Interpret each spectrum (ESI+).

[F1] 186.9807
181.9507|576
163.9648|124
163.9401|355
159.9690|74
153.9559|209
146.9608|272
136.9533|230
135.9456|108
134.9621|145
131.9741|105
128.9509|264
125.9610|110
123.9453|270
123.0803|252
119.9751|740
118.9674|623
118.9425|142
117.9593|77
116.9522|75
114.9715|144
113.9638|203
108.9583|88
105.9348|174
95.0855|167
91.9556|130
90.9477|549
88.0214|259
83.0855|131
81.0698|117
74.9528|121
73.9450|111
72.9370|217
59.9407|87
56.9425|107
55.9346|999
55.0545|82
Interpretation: Likely inorganic or metal-containing ion. Eluted at 2.1 min.

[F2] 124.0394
124.0393|999 (C6H6NO2+ (precursor))
112.0393|187
96.0443|447 (C5H6NO+ (loss of CO))
51.0692|25
Interpretation: C6H6NO2+; most likely C6H5NO2 as [M+H]+. No structure assigned. Eluted at 2.1 min.

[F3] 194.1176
194.1170|999 (C11H16NO2+ (precursor))
149.0595|119 (C9H9O2+ (loss of C2H7N))
148.1121|79 (C10H14N+ (loss of CH2O2))
135.0440|849 (C8H7O2+ (loss of C3H9N))
132.0472|88
120.0806|243 (C8H10N+ (loss of C3H6O2))
107.0490|241 (C7H7O+ (loss of C4H9NO))
58.0654|209 (C3H8N+)
53.0788|51
Interpretation: Tentatively (4-carboxyphenyl)methyl-trimethylazanium, C[N+](C)(C)Cc1ccc(C(=O)O)cc1 (C11H16NO2, [M]+). Eluted at 2.0 min.
Possible structures for C11H16NO2 [M]+ (probability): 54% (4-carboxyphenyl)methyl-trimethylazanium, C[N+](C)(C)Cc1ccc(C(=O)O)cc1; 6% (3-carboxyphenyl)methyl-trimethylazanium, C[N+](C)(C)Cc1cccc(C(=O)O)c1; 40% other

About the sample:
Species: Mus musculus
MS platform: Q Exactive
Material: kidney
Extract: 70% methanol
Genotype: wild type
Dataset: BAAT knockout mouse metabolome
Tags: Mouse, bile acid, BAAT
Repository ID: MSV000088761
